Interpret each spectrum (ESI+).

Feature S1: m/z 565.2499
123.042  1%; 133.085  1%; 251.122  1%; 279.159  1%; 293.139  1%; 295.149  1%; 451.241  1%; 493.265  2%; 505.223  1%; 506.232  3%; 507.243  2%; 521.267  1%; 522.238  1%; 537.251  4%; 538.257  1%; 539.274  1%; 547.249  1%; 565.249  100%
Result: Best ion formula, uncertain: C33H33N4O5+. This scan alone may not settle the call. tR 6.9 min.
Peaks:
565.249: C33H33N4O5+ (precursor)
537.251: C32H33N4O4+ (CO lost)
522.238: C32H32N3O4+ (HNCO lost)
507.243: C31H31N4O3+ (C2H2O2 lost)
505.223: C31H29N4O3+ (C2H4O2 lost)
451.241: C30H31N2O2+ (C3H2N2O3 lost)
Chance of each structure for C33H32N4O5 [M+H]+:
C=CC1=C(C)c2nc1cc1[nH]c(cc3nc(cc4[nH]c([o+]2)c(C=C)c4C)C(C)=C3CCC(=O)O)c(CCC(=O)[O-])c1C (7%)
C=CC1=C(C)C2=NC1=Cc1[nH]c(c(CCC(=O)O)c1C)C=C1N=C(C=C3N=C(O2)C(C=C)=C3C)C(C)=C1CCC(=O)O (4%)
something else (89%)

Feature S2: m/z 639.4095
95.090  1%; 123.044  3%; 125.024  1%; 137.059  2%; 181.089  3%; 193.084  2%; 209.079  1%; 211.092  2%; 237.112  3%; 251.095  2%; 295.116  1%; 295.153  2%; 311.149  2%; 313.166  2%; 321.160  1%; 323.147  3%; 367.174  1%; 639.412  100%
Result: No annotation. tR 6.9 min.

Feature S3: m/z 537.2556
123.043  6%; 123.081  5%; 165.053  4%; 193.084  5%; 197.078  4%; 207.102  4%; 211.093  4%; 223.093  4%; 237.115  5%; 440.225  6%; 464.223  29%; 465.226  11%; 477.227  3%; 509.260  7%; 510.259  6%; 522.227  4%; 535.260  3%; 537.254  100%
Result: Mass differences fit CO to 509.260. Tentative formulas, best first: C25H37N4O9+ (score 0.18, explains 82%). tR 7.4 min.

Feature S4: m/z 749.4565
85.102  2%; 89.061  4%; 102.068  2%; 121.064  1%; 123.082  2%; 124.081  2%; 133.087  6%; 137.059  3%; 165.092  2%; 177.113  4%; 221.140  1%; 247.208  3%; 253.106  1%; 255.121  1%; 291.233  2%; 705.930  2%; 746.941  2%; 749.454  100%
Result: Best ion formula, uncertain: C34H69O17+. This scan alone may not settle the call. tR 6.8 min.
Peaks:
749.454: C34H69O17+ (precursor)
291.233: C19H31O2+
253.106: C13H17O5+
247.208: C17H27O+
221.140: C10H21O5+
177.113: C8H17O4+
165.092: C10H13O2+
133.087: C6H13O3+
123.082: C8H11O+
85.102: C6H13+
Chance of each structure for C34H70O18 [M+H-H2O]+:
HO-PEG17-OH, OCCOCCOCCOCCOCCOCCOCCOCCOCCOCCOCCOCCOCCOCCOCCOCCOCCO (30%)
something else (70%)

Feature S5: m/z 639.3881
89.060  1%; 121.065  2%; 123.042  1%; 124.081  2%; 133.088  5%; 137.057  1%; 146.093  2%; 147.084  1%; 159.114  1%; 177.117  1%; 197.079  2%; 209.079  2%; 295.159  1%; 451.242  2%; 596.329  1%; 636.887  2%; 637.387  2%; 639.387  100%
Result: By mass alone: 89.060 C4H9O2+. Commonly read as 89.060 (polyethylene glycol unit), though other structures fit. tR 6.8 min.

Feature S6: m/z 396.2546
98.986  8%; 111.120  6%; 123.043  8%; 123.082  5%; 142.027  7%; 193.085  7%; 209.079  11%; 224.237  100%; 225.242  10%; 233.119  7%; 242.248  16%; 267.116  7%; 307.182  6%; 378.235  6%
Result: Best ion formula, uncertain: C18H39NO6P+. tR 5.6 min.
Peaks:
242.248: C15H32NO+ (C3H7O5P lost)
224.237: C15H30N+ (C3H9O6P lost)
142.027: C2H9NO4P+

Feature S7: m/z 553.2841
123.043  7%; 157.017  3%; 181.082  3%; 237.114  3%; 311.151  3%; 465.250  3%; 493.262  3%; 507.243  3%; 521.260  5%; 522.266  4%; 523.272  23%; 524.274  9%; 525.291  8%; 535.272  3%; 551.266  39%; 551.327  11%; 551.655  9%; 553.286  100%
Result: Mass differences fit CO to 525.291, CH2O to 523.272, CH4O to 521.260. tR 6.7 min.

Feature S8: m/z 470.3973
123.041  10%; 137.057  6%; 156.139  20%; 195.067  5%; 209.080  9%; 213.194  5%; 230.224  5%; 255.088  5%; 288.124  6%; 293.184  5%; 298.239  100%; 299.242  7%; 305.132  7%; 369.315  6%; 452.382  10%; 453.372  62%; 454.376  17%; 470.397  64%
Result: Best ion formula, uncertain: C26H52N3O4+. tR 4.8 min.
Peaks:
470.397: C26H52N3O4+ (precursor)
453.372: C26H49N2O4+ (NH3 lost)
452.382: C26H50N3O3+ (H2O lost)
298.239: C17H32NO3+ (C9H20N2O lost)
195.067: C10H11O4+
156.139: C9H18NO+

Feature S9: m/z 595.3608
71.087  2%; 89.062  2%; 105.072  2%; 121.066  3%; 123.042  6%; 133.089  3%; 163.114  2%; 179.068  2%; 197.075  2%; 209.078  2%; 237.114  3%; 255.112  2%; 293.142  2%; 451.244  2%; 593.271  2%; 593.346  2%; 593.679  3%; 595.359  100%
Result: By mass alone: 71.087 C5H11+. tR 6.8 min.

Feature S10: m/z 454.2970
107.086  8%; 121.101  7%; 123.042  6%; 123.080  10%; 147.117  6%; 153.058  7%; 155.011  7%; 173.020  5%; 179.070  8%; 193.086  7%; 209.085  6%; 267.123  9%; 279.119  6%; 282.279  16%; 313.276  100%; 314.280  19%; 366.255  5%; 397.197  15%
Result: A weak lead: LPE 16:0, C21H44NO7P, [M+H]+. This scan alone may not settle the call. tR 6.3 min.
Peaks:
313.276: C19H37O3+ (C2H8NO4P lost)
282.279: C18H36NO+ (C3H9O6P lost)
173.020: C3H10O6P+
155.011: C3H8O5P+
147.117: C11H15+
123.080: C8H11O+
121.101: C9H13+
107.086: C8H11+

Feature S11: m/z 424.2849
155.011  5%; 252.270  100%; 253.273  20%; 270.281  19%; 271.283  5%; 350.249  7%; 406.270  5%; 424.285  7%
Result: Likely the lipid LPE O-15:1 (C20H42NO6P, [M+H]+). tR 6.1 min.
Peaks:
424.285: C20H43NO6P+ (precursor)
406.270: C20H41NO5P+ (H2O lost)
270.281: C17H36NO+ (C3H7O5P lost)
252.270: C17H34N+ (C3H9O6P lost)
155.011: C3H8O5P+

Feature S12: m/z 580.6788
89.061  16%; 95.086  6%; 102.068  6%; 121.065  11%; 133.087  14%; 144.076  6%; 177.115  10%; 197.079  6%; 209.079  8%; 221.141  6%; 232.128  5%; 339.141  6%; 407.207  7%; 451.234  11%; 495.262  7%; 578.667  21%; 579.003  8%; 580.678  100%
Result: By mass alone: 144.076 C5H10N3O2+, 95.086 C7H11+, 89.061 C4H9O2+. Commonly read as 89.061 (polyethylene glycol unit), though other structures fit. tR 6.8 min.

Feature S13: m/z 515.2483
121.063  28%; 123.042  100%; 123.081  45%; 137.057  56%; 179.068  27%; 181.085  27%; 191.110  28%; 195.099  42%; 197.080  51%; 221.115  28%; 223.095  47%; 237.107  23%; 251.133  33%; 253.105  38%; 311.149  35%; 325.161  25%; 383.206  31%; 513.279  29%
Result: Best ion formula, uncertain: C23H40NaO11+. This scan alone may not settle the call. tR 7.1 min.
Peaks:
325.161: C15H26NaO6+ (C8H14O5 lost)
223.095: C10H16NaO4+
221.115: C11H18NaO3+
123.081: C8H11O+

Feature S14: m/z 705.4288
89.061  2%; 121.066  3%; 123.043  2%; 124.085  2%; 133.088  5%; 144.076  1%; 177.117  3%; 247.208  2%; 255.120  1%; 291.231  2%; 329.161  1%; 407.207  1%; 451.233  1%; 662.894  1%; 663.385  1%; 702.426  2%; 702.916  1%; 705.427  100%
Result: Best ion formula, uncertain: C32H65O16+. This scan alone may not settle the call. tR 6.8 min.

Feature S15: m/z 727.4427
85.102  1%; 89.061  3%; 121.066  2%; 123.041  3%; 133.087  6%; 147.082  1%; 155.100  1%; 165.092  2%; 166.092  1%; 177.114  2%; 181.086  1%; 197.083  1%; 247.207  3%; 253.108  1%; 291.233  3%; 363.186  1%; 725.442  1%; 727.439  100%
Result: By mass alone: 89.061 C4H9O2+, 85.102 C6H13+. Commonly read as 89.061 (polyethylene glycol unit), though other structures fit. tR 6.8 min.

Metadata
Organism: Ceratotherium simum simum
Instrument: maXis
Preparation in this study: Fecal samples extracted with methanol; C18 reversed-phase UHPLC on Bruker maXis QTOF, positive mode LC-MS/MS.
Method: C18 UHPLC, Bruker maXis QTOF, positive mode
Extract: methanol
Material: feces
Project: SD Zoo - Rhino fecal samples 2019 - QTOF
